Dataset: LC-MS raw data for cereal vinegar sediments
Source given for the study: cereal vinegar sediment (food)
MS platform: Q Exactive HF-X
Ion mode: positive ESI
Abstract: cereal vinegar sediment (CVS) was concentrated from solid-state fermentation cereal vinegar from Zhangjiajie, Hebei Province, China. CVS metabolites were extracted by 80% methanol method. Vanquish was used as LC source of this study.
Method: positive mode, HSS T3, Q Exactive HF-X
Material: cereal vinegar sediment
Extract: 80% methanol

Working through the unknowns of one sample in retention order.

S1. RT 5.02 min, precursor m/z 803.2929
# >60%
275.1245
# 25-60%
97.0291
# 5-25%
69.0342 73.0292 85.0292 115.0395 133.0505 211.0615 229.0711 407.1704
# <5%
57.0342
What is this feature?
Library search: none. No confident formula. Low-mass fragments fit 133.0505 C5H9O4+, 115.0395 C5H7O3+, 97.0291 C5H5O2+, 85.0292 C4H5O2+, 73.0292 C3H5O2+, 69.0342 C4H5O+.

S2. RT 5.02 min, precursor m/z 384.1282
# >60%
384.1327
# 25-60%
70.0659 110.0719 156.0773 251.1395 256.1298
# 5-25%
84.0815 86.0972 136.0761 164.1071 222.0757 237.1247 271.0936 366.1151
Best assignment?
Best ion formula, uncertain: C17H22NO9+. Another ion of the same compound would help confirm this.

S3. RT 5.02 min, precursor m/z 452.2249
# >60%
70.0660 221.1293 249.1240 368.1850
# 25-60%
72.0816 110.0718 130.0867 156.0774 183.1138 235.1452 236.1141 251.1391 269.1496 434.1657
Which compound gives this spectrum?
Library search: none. No confident formula. Low-mass fragments fit 156.0774 C6H10N3O2+, 130.0867 C6H12NO2+, 110.0718 C5H8N3+, 72.0816 C4H10N+, 70.0660 C4H8N+. Often a marker: 110.0718 (histidine immonium), 70.0660 (proline immonium); isomers are possible.

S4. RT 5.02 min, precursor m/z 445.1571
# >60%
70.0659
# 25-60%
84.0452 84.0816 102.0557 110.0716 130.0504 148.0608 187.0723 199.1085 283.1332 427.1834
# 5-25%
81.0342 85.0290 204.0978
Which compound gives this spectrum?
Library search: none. No confident formula. Low-mass fragments fit 130.0504 C5H8NO3+, 110.0716 C5H8N3+, 102.0557 C4H8NO2+, 85.0290 C4H5O2+, 84.0816 C5H10N+, 84.0452 C4H6NO+, 81.0342 C5H5O+, 70.0659 C4H8N+. Often a marker: 110.0716 (histidine immonium), 84.0816 (lysine or pipecolate immonium), 84.0452 (glutamate or glutamine fragment); isomers are possible.

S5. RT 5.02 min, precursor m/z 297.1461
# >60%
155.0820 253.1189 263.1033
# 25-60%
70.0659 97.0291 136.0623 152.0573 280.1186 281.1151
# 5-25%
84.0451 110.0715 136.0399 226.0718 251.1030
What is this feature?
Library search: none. No confident formula. Low-mass fragments fit 155.0820 C7H11N2O2+, 136.0623 C5H6N5+, 110.0715 C5H8N3+, 97.0291 C5H5O2+, 84.0451 C4H6NO+, 70.0659 C4H8N+. Often a marker: 136.0623 (protonated adenine), 84.0451 (glutamate or glutamine fragment), 70.0659 (proline immonium); isomers are possible.

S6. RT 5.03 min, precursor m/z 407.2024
# >60%
275.0783 [C11H15O8+] 276.1449 [C12H22NO6+] 291.1346 [C15H19N2O4+]
# 25-60%
70.0659 [C4H8N+] 73.0291 [C3H5O2+] 86.0971 [C5H12N+] 110.0719 230.1385 258.1344 [C12H20NO5+] 321.1445 323.1615 [C16H23N2O5+] 344.1707 357.1675 [C16H25N2O7+] 372.1668 [C17H26NO8+]
Which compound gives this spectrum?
Best ion formula, uncertain: C17H31N2O9+. A better scan would help confirm this.

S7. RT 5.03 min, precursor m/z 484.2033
# >60%
70.0660 [C4H8N+] 150.0553 [C8H8NO2+] 168.0661 [C8H10NO3+] 232.1188 [C10H18NO5+]
# 25-60%
84.0453 [C4H6NO+] 85.0293 [C4H5O2+] 97.0290 [C5H5O2+] 110.0719 137.0602 [C8H9O2+] 148.0610 [C5H10NO4+] 242.0652 262.1298 [C11H20NO6+] 352.1108 [C9H22NO13+] 466.1917
What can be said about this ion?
Best ion formula, uncertain: C19H34NO13+.

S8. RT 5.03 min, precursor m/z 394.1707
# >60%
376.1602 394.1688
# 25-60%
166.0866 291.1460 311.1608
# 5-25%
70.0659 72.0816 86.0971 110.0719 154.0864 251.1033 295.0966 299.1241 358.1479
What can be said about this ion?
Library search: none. No confident formula. Losses from the precursor: C12H20O10 to 70.0659. Low-mass fragments fit 110.0719 C5H8N3+, 86.0971 C5H12N+, 72.0816 C4H10N+, 70.0659 C4H8N+. Often a marker: 110.0719 (histidine immonium), 86.0971 (leucine or isoleucine immonium), 70.0659 (proline immonium); isomers are possible.

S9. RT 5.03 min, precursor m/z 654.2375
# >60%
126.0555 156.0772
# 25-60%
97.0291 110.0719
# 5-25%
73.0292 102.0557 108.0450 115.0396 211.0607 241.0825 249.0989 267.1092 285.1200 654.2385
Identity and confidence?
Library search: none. No confident formula. Low-mass fragments fit 156.0772 C6H10N3O2+, 126.0555 C6H8NO2+, 115.0396 C5H7O3+, 110.0719 C5H8N3+, 108.0450 C6H6NO+, 102.0557 C4H8NO2+, 97.0291 C5H5O2+, 73.0292 C3H5O2+. Often a marker: 110.0719 (histidine immonium); isomers are possible.

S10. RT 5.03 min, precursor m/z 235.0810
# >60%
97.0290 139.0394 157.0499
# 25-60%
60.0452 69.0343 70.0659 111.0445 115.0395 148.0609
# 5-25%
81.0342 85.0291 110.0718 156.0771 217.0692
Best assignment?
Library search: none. No confident formula. Low-mass fragments fit 156.0771 C6H10N3O2+, 115.0395 C5H7O3+, 111.0445 C6H7O2+, 110.0718 C5H8N3+, 97.0290 C5H5O2+, 85.0291 C4H5O2+, 81.0342 C5H5O+, 70.0659 C4H8N+, 69.0343 C4H5O+, 60.0452 C2H6NO+. Often a marker: 110.0718 (histidine immonium), 70.0659 (proline immonium); isomers are possible.

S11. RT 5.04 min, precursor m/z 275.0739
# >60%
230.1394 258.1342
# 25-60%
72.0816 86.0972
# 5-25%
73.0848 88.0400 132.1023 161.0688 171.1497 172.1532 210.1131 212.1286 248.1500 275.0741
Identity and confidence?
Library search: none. No confident formula. Low-mass fragments fit 88.0400 C3H6NO2+, 72.0816 C4H10N+.

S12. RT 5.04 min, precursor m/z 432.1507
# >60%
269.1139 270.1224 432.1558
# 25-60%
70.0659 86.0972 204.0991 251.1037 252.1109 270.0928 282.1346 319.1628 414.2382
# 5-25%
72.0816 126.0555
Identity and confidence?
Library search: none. No confident formula. Low-mass fragments fit 126.0555 C6H8NO2+, 86.0972 C5H12N+, 72.0816 C4H10N+, 70.0659 C4H8N+. Often a marker: 86.0972 (leucine or isoleucine immonium), 70.0659 (proline immonium); isomers are possible.

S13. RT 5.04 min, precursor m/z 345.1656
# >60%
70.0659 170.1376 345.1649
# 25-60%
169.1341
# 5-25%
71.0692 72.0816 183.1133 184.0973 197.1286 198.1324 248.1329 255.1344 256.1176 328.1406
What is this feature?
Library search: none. No confident formula. Losses from the precursor: NH3 to 328.1406, C6H10O5 to 183.1133, C6H8O6 to 169.1341. Low-mass fragments fit 169.1341 C9H17N2O+, 72.0816 C4H10N+, 70.0659 C4H8N+. Often a marker: 70.0659 (proline immonium); isomers are possible.

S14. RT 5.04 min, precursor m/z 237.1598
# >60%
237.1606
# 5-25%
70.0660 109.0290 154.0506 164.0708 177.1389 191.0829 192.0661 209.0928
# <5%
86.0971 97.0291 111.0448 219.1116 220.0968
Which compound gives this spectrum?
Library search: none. No confident formula. Losses from the precursor: C2H4O2 to 177.1389. Low-mass fragments fit 111.0448 C6H7O2+, 109.0290 C6H5O2+, 97.0291 C5H5O2+, 86.0971 C5H12N+. Often a marker: 86.0971 (leucine or isoleucine immonium); isomers are possible.

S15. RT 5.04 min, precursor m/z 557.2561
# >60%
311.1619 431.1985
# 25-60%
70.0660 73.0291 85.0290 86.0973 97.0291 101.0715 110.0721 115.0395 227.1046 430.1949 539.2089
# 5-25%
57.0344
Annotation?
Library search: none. No confident formula. Low-mass fragments fit 115.0395 C5H7O3+, 110.0721 C5H8N3+, 101.0715 C4H9N2O+, 97.0291 C5H5O2+, 86.0973 C5H12N+, 85.0290 C4H5O2+, 73.0291 C3H5O2+, 70.0660 C4H8N+. Often a marker: 110.0721 (histidine immonium), 86.0973 (leucine or isoleucine immonium), 70.0660 (proline immonium); isomers are possible.

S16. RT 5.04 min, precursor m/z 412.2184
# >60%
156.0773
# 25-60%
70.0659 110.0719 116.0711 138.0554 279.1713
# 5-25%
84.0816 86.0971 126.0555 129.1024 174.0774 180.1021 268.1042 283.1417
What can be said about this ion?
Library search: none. Candidate ion formulas, none certain: C18H30N5O6+ 0.12. Low-mass fragments fit 156.0773 C6H10N3O2+, 138.0554 C7H8NO2+, 129.1024 C6H13N2O+, 126.0555 C6H8NO2+, 116.0711 C5H10NO2+, 110.0719 C5H8N3+, 86.0971 C5H12N+, 84.0816 C5H10N+, 70.0659 C4H8N+. Often a marker: 110.0719 (histidine immonium), 86.0971 (leucine or isoleucine immonium), 84.0816 (lysine or pipecolate immonium); isomers are possible.

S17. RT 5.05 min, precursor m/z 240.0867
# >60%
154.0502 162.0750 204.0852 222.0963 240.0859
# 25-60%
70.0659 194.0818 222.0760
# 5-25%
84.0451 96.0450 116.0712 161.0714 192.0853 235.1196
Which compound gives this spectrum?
Best ion formula, uncertain: C11H14NO5+.

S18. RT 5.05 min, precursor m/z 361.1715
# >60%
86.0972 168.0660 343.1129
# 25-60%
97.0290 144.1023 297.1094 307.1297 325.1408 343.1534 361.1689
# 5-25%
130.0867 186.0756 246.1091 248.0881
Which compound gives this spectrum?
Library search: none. No confident formula. Low-mass fragments fit 168.0660 C8H10NO3+, 144.1023 C7H14NO2+, 130.0867 C6H12NO2+, 97.0290 C5H5O2+, 86.0972 C5H12N+. Often a marker: 86.0972 (leucine or isoleucine immonium); isomers are possible.

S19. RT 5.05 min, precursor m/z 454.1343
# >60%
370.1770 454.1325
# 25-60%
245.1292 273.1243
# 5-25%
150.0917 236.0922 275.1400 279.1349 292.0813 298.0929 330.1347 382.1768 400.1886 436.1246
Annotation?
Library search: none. No confident formula. Low-mass fragments fit 150.0917 C9H12NO+.

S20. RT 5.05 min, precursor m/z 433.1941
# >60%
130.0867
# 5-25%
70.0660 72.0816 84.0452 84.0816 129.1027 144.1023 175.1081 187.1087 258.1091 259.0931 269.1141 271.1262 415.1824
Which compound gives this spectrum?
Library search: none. Candidate ion formulas, none certain: C18H25N8O5+ 0.26. Low-mass fragments fit 144.1023 C7H14NO2+, 130.0867 C6H12NO2+, 129.1027 C6H13N2O+, 84.0816 C5H10N+, 84.0452 C4H6NO+, 72.0816 C4H10N+, 70.0660 C4H8N+. Often a marker: 70.0660 (proline immonium); isomers are possible.

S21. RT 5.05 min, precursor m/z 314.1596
# >60%
162.0918 [C10H12NO+] 209.1291
# 25-60%
70.0659 [C4H8N+] 238.1556 296.1510 [C15H22NO5+]
# 5-25%
84.0814 [C5H10N+] 114.0555 [C5H8NO2+] 140.0711 [C7H10NO2+] 158.0814 [C7H12NO3+] 213.1238 268.1595 278.1402 [C15H20NO4+] 296.1152 297.1485
Identity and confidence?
Best ion formula, uncertain: C15H24NO6+.

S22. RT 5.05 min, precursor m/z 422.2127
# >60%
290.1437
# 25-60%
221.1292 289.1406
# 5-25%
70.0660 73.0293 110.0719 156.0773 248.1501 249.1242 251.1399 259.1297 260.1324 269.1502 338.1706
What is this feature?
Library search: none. No confident formula. Low-mass fragments fit 156.0773 C6H10N3O2+, 110.0719 C5H8N3+, 73.0293 C3H5O2+, 70.0660 C4H8N+.

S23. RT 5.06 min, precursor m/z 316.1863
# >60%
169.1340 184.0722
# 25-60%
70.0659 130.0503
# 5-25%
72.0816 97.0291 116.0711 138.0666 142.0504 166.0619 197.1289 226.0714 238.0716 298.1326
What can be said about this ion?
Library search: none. No confident formula. Low-mass fragments fit 169.1340 C9H17N2O+, 142.0504 C6H8NO3+, 138.0666 C6H8N3O+, 130.0503 C5H8NO3+, 116.0711 C5H10NO2+, 97.0291 C5H5O2+, 72.0816 C4H10N+, 70.0659 C4H8N+. Often a marker: 70.0659 (proline immonium); isomers are possible.

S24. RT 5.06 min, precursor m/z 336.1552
# >60%
336.1561 [precursor]
# 5-25%
70.0659 [C4H8N+] 86.0972 [C5H12N+] 110.0720 [C5H8N3+] 144.1024 [C7H14NO2+] 166.0537 [C11H6N2+•] 193.0977 [C10H13N2O2+] 223.0750 [C13H9N3O+•] 246.1244 [C13H16N3O2+] 318.1526
# <5%
72.0816 [C4H10N+] 150.0917 [C9H12NO+] 159.0769 [C6H11N2O3+] 180.1020 [C10H14NO2+]
What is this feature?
Best ion formula, uncertain: C16H22N3O5+. The call may need more than this one scan.

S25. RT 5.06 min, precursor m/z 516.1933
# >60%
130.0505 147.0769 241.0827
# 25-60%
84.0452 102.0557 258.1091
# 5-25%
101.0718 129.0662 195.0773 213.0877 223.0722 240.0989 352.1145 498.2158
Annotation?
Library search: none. Candidate ion formulas, none certain: C20H30N5O11+ 0.08. Low-mass fragments fit 147.0769 C5H11N2O3+, 130.0505 C5H8NO3+, 129.0662 C5H9N2O2+, 102.0557 C4H8NO2+, 101.0718 C4H9N2O+, 84.0452 C4H6NO+. Often a marker: 84.0452 (glutamate or glutamine fragment); isomers are possible.

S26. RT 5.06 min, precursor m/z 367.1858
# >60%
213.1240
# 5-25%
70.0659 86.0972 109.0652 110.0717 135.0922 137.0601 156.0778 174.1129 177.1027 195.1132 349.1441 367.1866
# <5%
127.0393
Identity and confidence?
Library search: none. Candidate ion formulas, none certain: C18H27N2O6+ 0.46. Low-mass fragments fit 174.1129 C8H16NO3+, 156.0778 C6H10N3O2+, 135.0922 C8H11N2+, 110.0717 C5H8N3+, 109.0652 C7H9O+, 86.0972 C5H12N+, 70.0659 C4H8N+.

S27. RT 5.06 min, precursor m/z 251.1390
# >60%
233.0928 251.1387 [precursor]
# 25-60%
206.1179 [C12H16NO2+]
# 5-25%
70.0659 [C4H8N+] 86.0972 [C5H12N+] 122.0605 [C7H8NO+] 130.0502 [C5H8NO3+] 155.0820 [C7H11N2O2+] 156.0773 177.0665 [C9H9N2O2+] 191.0821 [C10H11N2O2+] 205.0976 [C11H13N2O2+] 215.0823 221.0929 [C11H13N2O3+]
Which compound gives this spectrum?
Best ion formula, uncertain: C13H19N2O3+.

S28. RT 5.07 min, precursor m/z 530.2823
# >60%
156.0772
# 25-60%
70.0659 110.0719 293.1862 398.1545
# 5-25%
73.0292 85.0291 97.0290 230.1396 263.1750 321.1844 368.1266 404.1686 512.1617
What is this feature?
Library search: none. No confident formula. Low-mass fragments fit 156.0772 C6H10N3O2+, 110.0719 C5H8N3+, 97.0290 C5H5O2+, 85.0291 C4H5O2+, 73.0292 C3H5O2+, 70.0659 C4H8N+. Often a marker: 110.0719 (histidine immonium), 70.0659 (proline immonium); isomers are possible.

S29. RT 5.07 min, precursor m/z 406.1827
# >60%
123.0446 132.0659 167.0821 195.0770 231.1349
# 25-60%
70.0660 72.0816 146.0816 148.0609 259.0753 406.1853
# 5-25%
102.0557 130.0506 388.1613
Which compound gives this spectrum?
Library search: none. Candidate ion formulas, none certain: C17H32N3O4S2+ 0.11. Low-mass fragments fit 167.0821 C8H11N2O2+, 148.0609 C5H10NO4+, 146.0816 C6H12NO3+, 132.0659 C5H10NO3+, 130.0506 C5H8NO3+, 123.0446 C7H7O2+, 102.0557 C4H8NO2+, 72.0816 C4H10N+, 70.0660 C4H8N+. Often a marker: 70.0660 (proline immonium); isomers are possible.
